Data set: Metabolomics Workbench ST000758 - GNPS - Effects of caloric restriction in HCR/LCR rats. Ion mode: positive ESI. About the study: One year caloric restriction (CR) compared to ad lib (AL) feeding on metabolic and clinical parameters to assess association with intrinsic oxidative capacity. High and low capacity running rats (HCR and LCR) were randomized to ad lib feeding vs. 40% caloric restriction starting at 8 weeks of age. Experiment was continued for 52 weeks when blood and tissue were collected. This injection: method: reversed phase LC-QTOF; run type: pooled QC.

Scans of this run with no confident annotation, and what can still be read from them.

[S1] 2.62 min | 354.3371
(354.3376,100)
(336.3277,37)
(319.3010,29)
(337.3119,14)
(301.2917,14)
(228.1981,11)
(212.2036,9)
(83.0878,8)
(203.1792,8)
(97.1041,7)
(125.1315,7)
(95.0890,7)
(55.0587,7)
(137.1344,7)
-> Composition C22H44NO2+; not identified further. A better scan would help confirm this.

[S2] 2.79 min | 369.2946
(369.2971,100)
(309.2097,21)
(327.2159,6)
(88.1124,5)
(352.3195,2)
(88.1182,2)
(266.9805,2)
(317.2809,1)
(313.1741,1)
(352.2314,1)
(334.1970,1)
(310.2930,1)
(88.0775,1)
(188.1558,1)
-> Tentative composition C20H42NaO4+. Another ion of the same compound would help confirm this.

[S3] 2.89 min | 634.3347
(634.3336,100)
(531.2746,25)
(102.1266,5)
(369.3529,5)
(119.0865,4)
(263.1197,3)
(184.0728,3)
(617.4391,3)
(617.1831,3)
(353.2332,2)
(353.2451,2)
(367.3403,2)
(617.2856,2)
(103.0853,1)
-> Low-mass fragments fit 119.0865 C9H11+.

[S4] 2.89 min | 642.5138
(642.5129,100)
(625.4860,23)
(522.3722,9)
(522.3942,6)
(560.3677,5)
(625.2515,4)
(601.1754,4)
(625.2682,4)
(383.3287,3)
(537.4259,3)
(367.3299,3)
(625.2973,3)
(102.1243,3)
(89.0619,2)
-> Tentative composition C33H72NO10+. The call may need more than this one scan.

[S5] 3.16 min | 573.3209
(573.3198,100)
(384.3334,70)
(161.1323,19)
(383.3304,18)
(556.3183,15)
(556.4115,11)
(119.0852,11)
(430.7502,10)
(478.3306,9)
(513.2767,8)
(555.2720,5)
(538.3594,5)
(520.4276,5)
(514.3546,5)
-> Low-mass fragments fit 161.1323 C12H17+, 119.0852 C9H11+.

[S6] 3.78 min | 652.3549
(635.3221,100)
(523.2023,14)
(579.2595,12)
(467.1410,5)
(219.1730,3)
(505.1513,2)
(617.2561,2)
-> Tentative composition C34H56NO7P2+.

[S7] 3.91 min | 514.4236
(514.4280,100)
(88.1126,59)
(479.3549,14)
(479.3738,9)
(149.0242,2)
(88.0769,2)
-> Formula candidates: C33H56NO3+, score 0.64. Top candidate: [M+H]+ of C33H55NO3. Low-mass fragments fit 88.1126 C5H14N+.

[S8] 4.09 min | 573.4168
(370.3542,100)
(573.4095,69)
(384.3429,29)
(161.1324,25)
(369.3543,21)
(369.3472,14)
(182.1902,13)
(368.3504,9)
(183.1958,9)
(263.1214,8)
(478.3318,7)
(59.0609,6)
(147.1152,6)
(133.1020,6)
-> Low-mass fragments fit 161.1324 C12H17+, 133.1020 C10H13+, 59.0609 C2H7N2+.

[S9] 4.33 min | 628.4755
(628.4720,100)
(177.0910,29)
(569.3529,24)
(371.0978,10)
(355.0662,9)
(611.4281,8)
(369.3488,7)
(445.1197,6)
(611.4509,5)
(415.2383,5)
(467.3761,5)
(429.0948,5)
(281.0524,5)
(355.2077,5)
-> Losses from the precursor: NH3 to 611.4509.

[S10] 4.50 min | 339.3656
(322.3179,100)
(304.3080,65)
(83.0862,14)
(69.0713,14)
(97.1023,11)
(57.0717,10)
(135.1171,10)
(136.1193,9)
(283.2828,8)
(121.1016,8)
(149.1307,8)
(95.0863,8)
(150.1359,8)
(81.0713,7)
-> Low-mass fragments fit 135.1171 C10H15+, 121.1016 C9H13+, 97.1023 C7H13+, 95.0863 C7H11+, 83.0862 C6H11+.

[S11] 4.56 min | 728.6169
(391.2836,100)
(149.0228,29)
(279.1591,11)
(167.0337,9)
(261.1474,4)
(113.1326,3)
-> Formula candidates: C46H82NO5+, score 0.71. Top candidate: [M+NH4]+ of C46H78O5. Assuming C46H82NO5+: main product ions: 391.2836 C24H39O4+, 279.1591 C16H23O4+, 261.1474 C16H21O3+, 167.0337 C8H7O4+, 149.0228 C8H5O3+.

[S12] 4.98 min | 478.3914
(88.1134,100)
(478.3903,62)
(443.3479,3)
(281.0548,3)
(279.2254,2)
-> Tentative composition C29H52NO4+. A better scan would help confirm this.

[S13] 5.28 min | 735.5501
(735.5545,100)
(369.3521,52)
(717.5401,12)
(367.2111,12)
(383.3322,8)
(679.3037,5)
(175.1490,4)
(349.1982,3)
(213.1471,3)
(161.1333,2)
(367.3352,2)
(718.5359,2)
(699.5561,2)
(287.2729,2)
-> Formula candidates: C42H75N2O8+, score 0.47. Losses from the precursor: H2O to 717.5401.

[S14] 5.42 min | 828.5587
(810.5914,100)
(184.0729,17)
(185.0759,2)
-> Tentative composition C48H79NO8P+. Much of the strong signal is not assigned to this ion.

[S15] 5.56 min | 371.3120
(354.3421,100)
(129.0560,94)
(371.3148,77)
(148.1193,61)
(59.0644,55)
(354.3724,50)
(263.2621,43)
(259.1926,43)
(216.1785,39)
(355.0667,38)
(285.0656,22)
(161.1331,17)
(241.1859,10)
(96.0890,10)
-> Low-mass fragments fit 161.1331 C12H17+.

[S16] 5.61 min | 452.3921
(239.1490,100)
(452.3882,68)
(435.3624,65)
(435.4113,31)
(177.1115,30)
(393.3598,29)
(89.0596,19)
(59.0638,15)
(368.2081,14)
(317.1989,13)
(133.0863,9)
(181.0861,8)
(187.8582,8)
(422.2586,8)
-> Low-mass fragments fit 133.0863 C6H13O3+, 89.0596 C4H9O2+. Possible markers: 89.0596 (polyethylene glycol unit).

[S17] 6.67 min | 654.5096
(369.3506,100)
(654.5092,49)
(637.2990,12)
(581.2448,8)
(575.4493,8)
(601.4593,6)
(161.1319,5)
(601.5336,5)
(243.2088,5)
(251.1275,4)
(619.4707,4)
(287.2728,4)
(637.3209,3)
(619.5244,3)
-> Formula candidates: C41H68NO5+, score 0.22. Low-mass fragments fit 161.1319 C12H17+.

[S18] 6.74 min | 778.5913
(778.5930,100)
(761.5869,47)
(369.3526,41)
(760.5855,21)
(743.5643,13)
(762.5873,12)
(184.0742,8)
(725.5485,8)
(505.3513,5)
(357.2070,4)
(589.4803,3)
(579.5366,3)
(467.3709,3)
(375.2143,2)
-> Tentative composition C47H81NNaO6+. Another ion of the same compound would help confirm this.
Peak assignments: m/z 184.0742 C10H11NNaO+ | m/z 357.2070 C22H29O4+ | m/z 369.3526 C27H45+ | m/z 375.2143 C20H32NaO5+ | m/z 760.5855 C47H79NNaO5+ | m/z 778.5930 C47H81NNaO6+ precursor

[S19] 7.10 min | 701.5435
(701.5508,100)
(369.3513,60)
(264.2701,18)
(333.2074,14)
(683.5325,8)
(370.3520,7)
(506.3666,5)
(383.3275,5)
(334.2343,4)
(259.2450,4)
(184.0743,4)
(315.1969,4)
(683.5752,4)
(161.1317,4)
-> Tentative composition C42H73N2O6+.
Peak assignments: m/z 161.1317 C12H17+ | m/z 264.2701 C18H34N+ | m/z 315.1969 C20H27O3+ | m/z 333.2074 C20H29O4+ | m/z 369.3513 C27H45+ | m/z 383.3275 C22H43N2O3+ | m/z 683.5325 C42H71N2O5+ | m/z 701.5508 C42H73N2O6+ precursor

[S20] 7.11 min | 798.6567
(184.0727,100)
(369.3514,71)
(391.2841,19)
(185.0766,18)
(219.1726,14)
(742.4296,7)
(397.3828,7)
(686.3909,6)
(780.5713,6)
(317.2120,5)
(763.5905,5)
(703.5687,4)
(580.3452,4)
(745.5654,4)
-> Tentatively the lipid SM 41:3;O2 (C46H89N2O6P, [M+H]+). The selected precursor is its M+1 isotope peak.

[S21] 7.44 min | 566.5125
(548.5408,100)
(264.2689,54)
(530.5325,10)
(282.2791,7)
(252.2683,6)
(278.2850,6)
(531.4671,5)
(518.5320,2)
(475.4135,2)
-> Tentative composition C35H68NO4+. Much of the strong signal is not assigned to this ion.

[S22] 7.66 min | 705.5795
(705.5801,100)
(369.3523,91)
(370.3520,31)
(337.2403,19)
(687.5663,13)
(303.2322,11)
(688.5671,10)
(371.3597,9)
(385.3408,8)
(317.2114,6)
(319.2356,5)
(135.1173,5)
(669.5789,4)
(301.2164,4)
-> Tentative composition C47H77O4+. Another ion of the same compound would help confirm this.
Peak assignments: m/z 135.1173 C10H15+ | m/z 301.2164 C20H29O2+ | m/z 303.2322 C20H31O2+ | m/z 317.2114 C20H29O3+ | m/z 369.3523 C27H45+ | m/z 705.5801 C47H77O4+ precursor

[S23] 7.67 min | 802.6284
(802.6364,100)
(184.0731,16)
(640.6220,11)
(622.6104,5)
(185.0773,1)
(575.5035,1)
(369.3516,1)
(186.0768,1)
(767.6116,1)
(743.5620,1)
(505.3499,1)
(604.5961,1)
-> C45H89NO8P+; most likely C45H88NO8P as [M+H]+. No structure assigned.
Peak assignments: m/z 184.0731 C5H15NO4P+ | m/z 369.3516 C27H45+ | m/z 575.5035 C37H67O4+ | m/z 622.6104 C40H80NO3+ | m/z 640.6220 C40H82NO4+ | m/z 743.5620 C42H80O8P+ | m/z 802.6364 C45H89NO8P+ precursor

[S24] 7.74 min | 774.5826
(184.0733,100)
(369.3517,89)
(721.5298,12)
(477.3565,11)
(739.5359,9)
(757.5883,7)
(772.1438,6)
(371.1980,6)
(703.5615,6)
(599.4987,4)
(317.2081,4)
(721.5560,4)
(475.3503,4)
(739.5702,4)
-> Tentative composition C46H81NO6P+.
Peak assignments: m/z 184.0733 C5H15NO4P+ | m/z 369.3517 C27H45+ | m/z 371.1980 C19H32O5P+ | m/z 721.5298 C46H74O4P+

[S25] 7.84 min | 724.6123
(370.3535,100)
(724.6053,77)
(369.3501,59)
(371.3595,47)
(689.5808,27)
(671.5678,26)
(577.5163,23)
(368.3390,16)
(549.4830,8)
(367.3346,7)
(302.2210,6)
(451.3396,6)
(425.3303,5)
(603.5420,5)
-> Tentative composition C47H80NO4+. The selected precursor is its M+2 isotope peak.

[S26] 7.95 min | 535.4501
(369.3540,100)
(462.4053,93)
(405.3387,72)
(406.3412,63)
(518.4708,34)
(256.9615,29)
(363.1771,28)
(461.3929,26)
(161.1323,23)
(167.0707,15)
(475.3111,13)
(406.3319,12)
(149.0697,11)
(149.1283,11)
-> Low-mass fragments fit 161.1323 C12H17+, 149.1283 C6H17N2O2+.

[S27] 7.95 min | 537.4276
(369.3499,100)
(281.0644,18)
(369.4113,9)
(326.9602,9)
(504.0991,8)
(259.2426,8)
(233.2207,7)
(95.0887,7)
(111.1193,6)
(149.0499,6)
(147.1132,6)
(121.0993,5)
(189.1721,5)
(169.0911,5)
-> Tentative composition C34H58NaO3+.
Peak assignments: m/z 259.2426 C19H31+ | m/z 369.4113 C25H53O+
Structure candidates for C34H58O3 [M+Na]+, most likely first: CCCCCCOC(=O)OC1CCC2(C)C(=CCC3C2CCC2(C)C(C(C)CCCC(C)C)CCC32)C1 0.39 | CCCCCCCCC1CCC2C3CC=C4CC(OC(=O)OCCCCCC)CCC4(C)C3CCC12C 0.13 | something else 0.48

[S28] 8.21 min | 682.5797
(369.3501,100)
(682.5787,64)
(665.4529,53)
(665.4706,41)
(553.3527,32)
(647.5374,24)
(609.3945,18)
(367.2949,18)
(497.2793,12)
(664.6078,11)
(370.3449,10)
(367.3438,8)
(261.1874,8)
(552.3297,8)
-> Tentative composition C44H76NO4+. A better scan would help confirm this.

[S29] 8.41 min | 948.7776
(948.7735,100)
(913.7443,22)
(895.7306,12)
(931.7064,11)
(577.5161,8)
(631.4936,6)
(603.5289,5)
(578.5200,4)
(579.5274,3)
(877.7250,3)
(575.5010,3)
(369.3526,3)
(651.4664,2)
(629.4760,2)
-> Losses from the precursor: H2O + NH3 to 913.7443.
